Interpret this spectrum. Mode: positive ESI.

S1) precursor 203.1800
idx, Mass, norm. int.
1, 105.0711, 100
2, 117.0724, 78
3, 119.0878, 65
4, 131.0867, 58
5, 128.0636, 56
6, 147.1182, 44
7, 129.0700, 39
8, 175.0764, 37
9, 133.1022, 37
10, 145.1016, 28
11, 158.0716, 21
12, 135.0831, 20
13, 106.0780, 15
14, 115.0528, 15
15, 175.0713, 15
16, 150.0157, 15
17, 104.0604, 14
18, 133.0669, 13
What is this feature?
Ion formula probably C15H23+. Some main peaks are unassigned, so the spectrum may be mixed.

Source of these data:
Species named by the depositors: Fungus from Brazilian amazon
Instrument: Xevo G2-S QTof
Study design: Metabolomic profiling of fungal isolates from the Brazilian Amazon. Each run is a different isolate extract, with no designed comparison between conditions.
Setting: Brazilian Amazon
Method: Xevo G2-S QTof
Title: Metabolomic of Fungus from Brazilian amazon
Repository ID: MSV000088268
